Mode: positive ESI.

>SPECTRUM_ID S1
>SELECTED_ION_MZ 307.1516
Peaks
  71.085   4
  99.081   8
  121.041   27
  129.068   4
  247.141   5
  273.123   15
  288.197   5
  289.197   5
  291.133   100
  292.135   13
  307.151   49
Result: Ion formula probably C15H24NaO5+. A better scan would help confirm this. Much of the strong signal is not assigned to this ion. Eluted at 3.7 min.

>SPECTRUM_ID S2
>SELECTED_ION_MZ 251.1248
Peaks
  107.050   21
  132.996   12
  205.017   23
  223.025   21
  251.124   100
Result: Ion formula C12H20NaO4+; adduct and structure open. Another ion of the same compound would help confirm this. Eluted at 2.7 min.

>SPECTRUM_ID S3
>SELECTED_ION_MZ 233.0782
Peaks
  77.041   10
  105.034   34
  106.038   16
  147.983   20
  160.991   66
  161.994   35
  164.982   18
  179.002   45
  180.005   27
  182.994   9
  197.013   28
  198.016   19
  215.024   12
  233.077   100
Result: Ion formula C11H14NaO4+; adduct and structure open. Much of the strong signal is not assigned to this ion. Eluted at 3.7 min.

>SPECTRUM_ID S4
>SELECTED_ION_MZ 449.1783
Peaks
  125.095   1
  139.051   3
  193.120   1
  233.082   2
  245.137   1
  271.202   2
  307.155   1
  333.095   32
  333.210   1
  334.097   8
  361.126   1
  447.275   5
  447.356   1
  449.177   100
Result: Ion formula probably C21H30NaO9+. A better scan would help confirm this. Eluted at 5.0 min.
Peak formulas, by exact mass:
233.082 = C13H13O4+
307.155 = C17H23O5+
333.095 = C15H18NaO7+
449.177 = C21H30NaO9+ precursor

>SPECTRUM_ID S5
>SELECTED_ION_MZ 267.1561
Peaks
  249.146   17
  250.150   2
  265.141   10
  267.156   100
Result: Tentatively Brassylic acid, O=C(O)CCCCCCCCCCCC(=O)O or a related isomer (C13H24O4, [M+Na]+). Eluted at 3.4 min.
Peak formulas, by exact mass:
249.146 = C13H22NaO3+ (loss of H2O)
267.156 = C13H24NaO4+ precursor
Structure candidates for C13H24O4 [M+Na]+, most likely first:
Brassylic acid, O=C(O)CCCCCCCCCCCC(=O)O, p=41%
7-Megastigmene-3,5,6,9-tetraol, CC(O)C=CC1(O)C(C)(C)CC(O)CC1(C)O, p=3%
not listed, p=56%

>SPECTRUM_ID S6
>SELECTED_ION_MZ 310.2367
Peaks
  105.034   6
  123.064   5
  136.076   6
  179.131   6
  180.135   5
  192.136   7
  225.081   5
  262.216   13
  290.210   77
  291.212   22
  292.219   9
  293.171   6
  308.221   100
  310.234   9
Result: Ion formula probably C18H32NO3+. Eluted at 4.2 min.

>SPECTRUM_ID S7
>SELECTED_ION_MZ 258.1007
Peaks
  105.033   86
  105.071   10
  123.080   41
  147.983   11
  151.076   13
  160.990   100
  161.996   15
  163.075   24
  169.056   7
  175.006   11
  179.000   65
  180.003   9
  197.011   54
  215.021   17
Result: Likely metal adduct ion. Eluted at 4.6 min.

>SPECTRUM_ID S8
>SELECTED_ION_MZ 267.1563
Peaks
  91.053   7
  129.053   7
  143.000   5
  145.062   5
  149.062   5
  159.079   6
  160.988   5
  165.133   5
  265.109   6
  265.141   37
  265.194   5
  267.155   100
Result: Ion formula C15H23O4+; adduct and structure open. A better scan would help confirm this. Eluted at 3.3 min.

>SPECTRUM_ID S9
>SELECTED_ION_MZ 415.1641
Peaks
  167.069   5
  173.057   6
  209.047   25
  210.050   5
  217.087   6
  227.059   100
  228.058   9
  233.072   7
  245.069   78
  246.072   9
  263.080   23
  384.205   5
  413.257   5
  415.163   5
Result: Probably not a sample metabolite as such: calcium adduct ion, CaC18H31O8+. A better scan would help confirm this. Eluted at 3.6 min.

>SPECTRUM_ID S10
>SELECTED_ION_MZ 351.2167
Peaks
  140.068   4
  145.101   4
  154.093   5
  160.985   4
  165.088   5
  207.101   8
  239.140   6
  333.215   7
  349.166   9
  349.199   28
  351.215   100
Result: Ion formula probably C20H31O5+. A better scan would help confirm this. Eluted at 4.1 min.

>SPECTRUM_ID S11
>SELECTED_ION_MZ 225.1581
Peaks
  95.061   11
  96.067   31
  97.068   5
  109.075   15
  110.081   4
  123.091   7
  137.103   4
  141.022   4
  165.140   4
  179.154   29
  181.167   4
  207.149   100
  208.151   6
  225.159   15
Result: Tentatively 8-(1-methylimidazol-2-yl)octanoic acid, Cn1ccnc1CCCCCCCC(=O)O (C12H20N2O2, [M+H]+). Class: Fatty Acyls. Eluted at 2.8 min.
Peak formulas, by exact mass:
95.061 = C5H7N2+
109.075 = C6H9N2+
123.091 = C7H11N2+
179.154 = C11H19N2+ (loss of CH2O2)
207.149 = C12H19N2O+ (loss of H2O)
225.159 = C12H21N2O2+ precursor
Structure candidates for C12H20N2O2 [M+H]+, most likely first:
8-(1-methylimidazol-2-yl)octanoic acid, Cn1ccnc1CCCCCCCC(=O)O, p=50%
not listed, p=50%

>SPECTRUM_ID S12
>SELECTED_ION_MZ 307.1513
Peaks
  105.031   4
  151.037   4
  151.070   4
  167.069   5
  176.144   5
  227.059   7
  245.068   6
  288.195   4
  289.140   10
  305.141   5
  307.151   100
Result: Ion formula C15H24NaO5+; adduct and structure open. A better scan would help confirm this. Eluted at 3.5 min.

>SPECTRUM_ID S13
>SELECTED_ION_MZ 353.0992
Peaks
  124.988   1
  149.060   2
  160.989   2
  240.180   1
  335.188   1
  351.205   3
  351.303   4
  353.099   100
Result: Ion formula probably C18H18NaO6+. A better scan would help confirm this. Eluted at 5.1 min.

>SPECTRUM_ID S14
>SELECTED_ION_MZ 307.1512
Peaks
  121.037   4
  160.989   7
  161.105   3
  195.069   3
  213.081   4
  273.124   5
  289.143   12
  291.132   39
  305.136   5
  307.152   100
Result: Ion formula probably C15H24NaO5+. A better scan would help confirm this. Eluted at 3.7 min.

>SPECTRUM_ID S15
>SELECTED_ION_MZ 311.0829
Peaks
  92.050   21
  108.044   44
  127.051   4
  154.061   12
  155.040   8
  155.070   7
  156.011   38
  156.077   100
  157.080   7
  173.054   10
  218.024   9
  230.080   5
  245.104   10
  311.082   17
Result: [M+H]+ of C12H14N4O4S, probably Sulfadimethoxine, COc1cc(NS(=O)(=O)c2ccc(N)cc2)nc(OC)n1. Class: Benzene and substituted derivatives. Eluted at 3.9 min.
Peak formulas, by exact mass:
92.050 = C6H6N+
108.044 = C6H6NO+
127.051 = C5H7N2O2+
154.061 = C6H8N3O2+
155.070 = C8H11O3+
156.011 = C6H6NO2S+
156.077 = C6H10N3O2+
173.054 = C6H9N2O4+
245.104 = C12H13N4O2+ (loss of H2O2S)
311.082 = C12H15N4O4S+ precursor
Structure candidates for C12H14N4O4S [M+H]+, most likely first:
Sulfadimethoxine, COc1cc(NS(=O)(=O)c2ccc(N)cc2)nc(OC)n1, p=78%
sulphamoprine, COc1cc(OC)nc(NS(=O)(=O)c2ccc(N)cc2)n1, p=9%
Sulfadoxine, COc1ncnc(NS(=O)(=O)c2ccc(N)cc2)c1OC, p=5%
not listed, p=8%

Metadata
Sample origin: Homo sapiens
Mass spectrometer: maXis
Sample: material: rectal swab; method: C18 RP-UHPLC, positive, Bruker maXis Impact; treatment: before probiotic supplement; clinical group: pregnant
Title: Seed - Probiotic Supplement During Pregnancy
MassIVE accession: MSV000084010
